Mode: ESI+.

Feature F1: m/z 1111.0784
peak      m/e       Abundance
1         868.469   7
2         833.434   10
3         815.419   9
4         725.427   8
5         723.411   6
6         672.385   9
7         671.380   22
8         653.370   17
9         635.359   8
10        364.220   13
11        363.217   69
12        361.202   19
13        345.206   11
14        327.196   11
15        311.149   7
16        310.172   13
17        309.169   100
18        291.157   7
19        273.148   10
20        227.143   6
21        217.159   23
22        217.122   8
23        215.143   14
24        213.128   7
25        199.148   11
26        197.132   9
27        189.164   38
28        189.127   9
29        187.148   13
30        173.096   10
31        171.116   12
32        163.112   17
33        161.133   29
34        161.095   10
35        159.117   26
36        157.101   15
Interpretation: Fragments with one fitting formula: 173.096 C12H13O+, 163.112 C11H15O+, 161.133 C12H17+, 159.117 C12H15+, 157.101 C12H13+.

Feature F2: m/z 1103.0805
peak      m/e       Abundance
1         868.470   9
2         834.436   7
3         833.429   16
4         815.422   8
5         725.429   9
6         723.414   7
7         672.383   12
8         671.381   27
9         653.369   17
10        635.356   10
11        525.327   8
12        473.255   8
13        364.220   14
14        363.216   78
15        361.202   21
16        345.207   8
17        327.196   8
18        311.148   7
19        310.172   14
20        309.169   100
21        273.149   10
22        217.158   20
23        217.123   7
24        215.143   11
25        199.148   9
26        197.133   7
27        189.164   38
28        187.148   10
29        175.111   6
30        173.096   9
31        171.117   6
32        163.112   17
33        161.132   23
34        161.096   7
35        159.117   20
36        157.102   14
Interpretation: Fragments with one fitting formula: 163.112 C11H15O+, 159.117 C12H15+, 157.102 C12H13+.

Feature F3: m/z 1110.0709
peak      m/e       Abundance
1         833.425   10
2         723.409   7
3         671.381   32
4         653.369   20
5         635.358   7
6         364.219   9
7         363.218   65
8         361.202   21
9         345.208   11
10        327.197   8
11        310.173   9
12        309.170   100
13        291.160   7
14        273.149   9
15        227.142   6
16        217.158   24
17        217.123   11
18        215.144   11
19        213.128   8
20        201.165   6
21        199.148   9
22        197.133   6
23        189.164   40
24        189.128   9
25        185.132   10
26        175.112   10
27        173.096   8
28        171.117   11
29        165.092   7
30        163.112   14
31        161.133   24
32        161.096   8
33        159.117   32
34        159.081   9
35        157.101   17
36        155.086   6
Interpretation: Fragments with one fitting formula: 173.096 C12H13O+, 165.092 C10H13O2+, 161.133 C12H17+, 159.117 C12H15+, 155.086 C12H11+.

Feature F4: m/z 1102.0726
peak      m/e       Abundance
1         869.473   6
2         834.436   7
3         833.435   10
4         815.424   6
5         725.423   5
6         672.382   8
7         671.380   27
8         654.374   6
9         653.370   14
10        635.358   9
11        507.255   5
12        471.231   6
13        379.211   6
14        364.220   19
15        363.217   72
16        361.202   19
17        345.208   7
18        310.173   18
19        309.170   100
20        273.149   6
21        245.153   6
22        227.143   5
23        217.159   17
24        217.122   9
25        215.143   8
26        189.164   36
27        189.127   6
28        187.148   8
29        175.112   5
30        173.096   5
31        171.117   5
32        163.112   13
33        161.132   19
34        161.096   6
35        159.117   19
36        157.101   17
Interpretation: Fragments with one fitting formula: 163.112 C11H15O+, 161.096 C11H13O+.

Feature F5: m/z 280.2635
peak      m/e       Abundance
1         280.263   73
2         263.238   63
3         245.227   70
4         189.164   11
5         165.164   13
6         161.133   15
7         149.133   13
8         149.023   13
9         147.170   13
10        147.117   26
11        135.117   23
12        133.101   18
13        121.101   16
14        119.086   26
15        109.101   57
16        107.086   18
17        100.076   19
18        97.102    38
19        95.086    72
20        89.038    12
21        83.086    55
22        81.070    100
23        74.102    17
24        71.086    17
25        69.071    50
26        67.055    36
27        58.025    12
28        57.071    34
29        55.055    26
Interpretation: Tentatively the lipid FA 18:2 amide (C18H33NO, [M+H]+). (p = 0.64).
Peak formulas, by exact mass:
- 55.055 = C4H7+
- 57.071 = C4H9+
- 67.055 = C5H7+
- 69.071 = C5H9+
- 71.086 = C5H11+
- 81.070 = C6H9+ (loss of C12H25NO)
- 83.086 = C6H11+ (loss of C12H23NO)
- 89.038 = C7H5+ (loss of C11H29NO)
- 95.086 = C7H11+ (loss of C11H23NO)
- 97.102 = C7H13+ (loss of C11H21NO)
- 100.076 = C5H10NO+ (loss of C13H24)
- 107.086 = C8H11+ (loss of C10H23NO)
- 109.101 = C8H13+ (loss of C10H21NO)
- 119.086 = C9H11+ (loss of C9H23NO)
- 121.101 = C9H13+ (loss of C9H21NO)
- 133.101 = C10H13+ (loss of C8H21NO)
- 135.117 = C10H15+ (loss of C8H19NO)
- 147.117 = C11H15+ (loss of C7H19NO)
- 149.133 = C11H17+ (loss of C7H17NO)
- 165.164 = C12H21+ (loss of C6H13NO)
- 245.227 = C18H29+ (loss of H2O + NH3)
- 263.238 = C18H31O+ (loss of NH3)
- 280.263 = precursor

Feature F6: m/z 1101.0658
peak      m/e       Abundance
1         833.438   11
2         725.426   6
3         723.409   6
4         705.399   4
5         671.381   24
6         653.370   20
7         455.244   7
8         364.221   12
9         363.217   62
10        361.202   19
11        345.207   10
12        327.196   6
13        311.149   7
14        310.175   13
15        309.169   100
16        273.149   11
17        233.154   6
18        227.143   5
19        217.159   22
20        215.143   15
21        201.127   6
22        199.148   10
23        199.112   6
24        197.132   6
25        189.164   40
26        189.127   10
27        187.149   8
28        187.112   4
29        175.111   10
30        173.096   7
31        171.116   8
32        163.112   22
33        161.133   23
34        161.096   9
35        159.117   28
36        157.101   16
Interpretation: Fragments with one fitting formula: 163.112 C11H15O+, 161.133 C12H17+, 159.117 C12H15+.

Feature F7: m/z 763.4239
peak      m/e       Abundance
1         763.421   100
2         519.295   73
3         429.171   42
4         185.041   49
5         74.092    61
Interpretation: Ion formula probably C39H64NaO13+. This ion alone may not settle the call.

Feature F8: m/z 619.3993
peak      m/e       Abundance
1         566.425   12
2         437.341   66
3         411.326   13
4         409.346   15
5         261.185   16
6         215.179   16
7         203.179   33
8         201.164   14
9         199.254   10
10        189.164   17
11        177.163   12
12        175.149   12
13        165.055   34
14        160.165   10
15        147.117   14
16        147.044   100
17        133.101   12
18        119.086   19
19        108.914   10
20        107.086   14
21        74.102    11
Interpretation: [M+H]+ of C39H54O6; a weak lead is 3-O-cis-Coumaroylmaslinic acid, CC1(C)CCC2(C(=O)O)CCC3(C)C(=CCC4C5(C)CC(O)C(OC(=O)C=Cc6ccc(O)cc6)C(C)(C)C5CCC43C)C2C1 or something close to it. Class: Prenol lipids. (p = 0.51).
Structure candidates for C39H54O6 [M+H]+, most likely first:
- 3-O-cis-Coumaroylmaslinic acid, CC1(C)CCC2(C(=O)O)CCC3(C)C(=CCC4C5(C)CC(O)C(OC(=O)C=Cc6ccc(O)cc6)C(C)(C)C5CCC43C)C2C1, p=0.16
- CC1CCC2(C(=O)O)CCC3(C)C(=CCC4C5(C)CC(O)C(OC(=O)C=Cc6ccc(O)cc6)C(C)(C)C5CCC43C)C2C1C, p=0.09
- none of these, p=0.75
Peak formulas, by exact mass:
- 107.086 = C8H11+
- 119.086 = C9H11+
- 133.101 = C10H13+
- 147.044 = C9H7O2+
- 147.117 = C11H15+
- 165.055 = C9H9O3+
- 175.149 = C13H19+
- 177.163 = C13H21+
- 189.164 = C14H21+
- 201.164 = C15H21+
- 203.179 = C15H23+
- 215.179 = C16H23+
- 261.185 = C17H25O2+
- 411.326 = C28H43O2+
- 437.341 = C30H45O2+ (loss of C9H10O4)

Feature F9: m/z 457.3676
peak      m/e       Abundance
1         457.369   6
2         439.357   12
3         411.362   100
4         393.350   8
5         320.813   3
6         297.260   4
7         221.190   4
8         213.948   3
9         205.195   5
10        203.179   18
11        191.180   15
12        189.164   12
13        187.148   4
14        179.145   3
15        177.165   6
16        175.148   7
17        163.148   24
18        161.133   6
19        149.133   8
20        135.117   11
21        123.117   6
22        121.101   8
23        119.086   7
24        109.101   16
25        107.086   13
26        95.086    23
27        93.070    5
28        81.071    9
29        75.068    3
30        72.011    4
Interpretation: Likely formula C30H48O3 ([M+H]+, ion C30H49O3+). Class: Prenol lipids. (p = 0.95).
Structure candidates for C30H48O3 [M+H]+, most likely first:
- Oleanolic acid, CC1(C)CCC2(C(=O)O)CCC3(C)C(=CCC4C5(C)CCC(O)C(C)(C)C5CCC43C)C2C1, p=0.30
- Ursolic acid, CC1CCC2(C(=O)O)CCC3(C)C(=CCC4C5(C)CCC(O)C(C)(C)C5CCC43C)C2C1C, p=0.15
- CC(C)=C1CCC2(C(=O)O)CCC3(C)C(CCC4C5(C)CCC(O)C(C)(C)C5CCC43C)C12, p=0.08
- 28-oxoallobetulin, CC1(C)CCC23CCC4(C)C(CCC5C6(C)CCC(O)C(C)(C)C6CCC54C)C2C1OC3=O, p=0.04
- Maprounic acid, CC1(C)CCC2(C(=O)O)CC=C3C(C)(CCC4C3(C)CCC3C(C)(C)C(O)CCC43C)C2C1, p=0.03
- none of these, p=0.40
Peak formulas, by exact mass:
- 81.071 = C6H9+
- 93.070 = C7H9+
- 95.086 = C7H11+
- 107.086 = C8H11+
- 109.101 = C8H13+
- 119.086 = C9H11+
- 121.101 = C9H13+
- 123.117 = C9H15+
- 135.117 = C10H15+
- 149.133 = C11H17+
- 161.133 = C12H17+
- 163.148 = C12H19+
- 175.148 = C13H19+
- 177.165 = C13H21+
- 187.148 = C14H19+
- 189.164 = C14H21+
- 191.180 = C14H23+
- 203.179 = C15H23+
- 205.195 = C15H25+
- 221.190 = C15H25O+
- 439.357 = C30H47O2+ (loss of H2O)
- 457.369 = precursor

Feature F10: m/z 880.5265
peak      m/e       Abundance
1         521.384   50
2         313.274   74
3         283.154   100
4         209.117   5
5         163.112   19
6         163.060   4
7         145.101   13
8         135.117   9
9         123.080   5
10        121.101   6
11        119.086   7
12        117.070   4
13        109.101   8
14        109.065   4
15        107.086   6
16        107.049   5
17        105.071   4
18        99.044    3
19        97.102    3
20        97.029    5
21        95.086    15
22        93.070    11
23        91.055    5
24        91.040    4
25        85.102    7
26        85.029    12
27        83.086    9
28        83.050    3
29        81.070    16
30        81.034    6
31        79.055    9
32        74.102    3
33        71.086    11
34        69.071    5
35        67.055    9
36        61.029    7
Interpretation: Likely formula C43H74O17 ([M+NH4]+, ion C43H78NO17+). (p = 0.77).
Peak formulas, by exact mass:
- 61.029 = C2H5O2+
- 67.055 = C5H7+
- 69.071 = C5H9+
- 71.086 = C5H11+
- 79.055 = C6H7+
- 81.034 = C5H5O+
- 81.070 = C6H9+
- 83.086 = C6H11+
- 85.029 = C4H5O2+
- 85.102 = C6H13+
- 91.040 = C3H7O3+
- 91.055 = C7H7+
- 93.070 = C7H9+
- 95.086 = C7H11+
- 97.029 = C5H5O2+
- 105.071 = C8H9+
- 107.049 = C7H7O+
- 107.086 = C8H11+
- 109.065 = C7H9O+
- 109.101 = C8H13+
- 119.086 = C9H11+
- 121.101 = C9H13+
- 123.080 = C8H11O+
- 135.117 = C10H15+
- 145.101 = C11H13+
- 163.112 = C11H15O+
- 209.117 = C12H17O3+
- 283.154 = C15H23O5+
- 313.274 = C19H37O3+
- 521.384 = C31H53O6+

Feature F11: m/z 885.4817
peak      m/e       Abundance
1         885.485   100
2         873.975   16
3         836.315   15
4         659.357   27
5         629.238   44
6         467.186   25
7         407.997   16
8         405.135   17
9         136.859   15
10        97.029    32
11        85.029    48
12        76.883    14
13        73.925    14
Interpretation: Ion formula probably C43H74NaO17+. This ion alone may not settle the call.

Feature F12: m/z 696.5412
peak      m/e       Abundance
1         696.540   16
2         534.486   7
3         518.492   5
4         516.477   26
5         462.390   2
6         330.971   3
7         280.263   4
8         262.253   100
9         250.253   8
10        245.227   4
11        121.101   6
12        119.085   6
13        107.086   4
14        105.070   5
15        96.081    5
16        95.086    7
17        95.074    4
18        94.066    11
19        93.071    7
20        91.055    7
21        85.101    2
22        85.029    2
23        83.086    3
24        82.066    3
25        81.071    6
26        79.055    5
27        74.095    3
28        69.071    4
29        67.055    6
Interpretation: Tentatively the lipid HexCer 34:3;O2 (C40H73NO8, [M+H]+). (p = 0.55).
Peak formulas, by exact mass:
- 67.055 = C5H7+
- 79.055 = C6H7+
- 81.071 = C6H9+
- 91.055 = C7H7+
- 93.071 = C7H9+
- 94.066 = C6H8N+
- 95.086 = C7H11+
- 96.081 = C6H10N+
- 105.070 = C8H9+
- 119.085 = C9H11+
- 121.101 = C9H13+
- 245.227 = C18H29+
- 250.253 = C17H32N+
- 262.253 = C18H32N+
- 696.540 = precursor

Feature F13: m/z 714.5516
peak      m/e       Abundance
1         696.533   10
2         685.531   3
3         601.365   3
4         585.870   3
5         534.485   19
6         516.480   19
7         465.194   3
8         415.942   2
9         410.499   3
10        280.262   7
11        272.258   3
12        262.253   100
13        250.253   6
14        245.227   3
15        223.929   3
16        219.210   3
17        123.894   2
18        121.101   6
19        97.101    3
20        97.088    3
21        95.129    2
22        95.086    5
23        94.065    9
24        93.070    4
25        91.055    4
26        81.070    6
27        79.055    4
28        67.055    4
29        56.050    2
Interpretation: Tentatively the lipid HexCer 34:2;O3 (C40H75NO9, [M+H]+). (p = 0.61).
Peak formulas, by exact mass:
- 67.055 = C5H7+
- 81.070 = C6H9+
- 93.070 = C7H9+
- 94.065 = C6H8N+
- 95.086 = C7H11+
- 121.101 = C9H13+
- 250.253 = C17H32N+
- 262.253 = C18H32N+
- 516.480 = C34H62NO2+ (loss of C6H14O7)
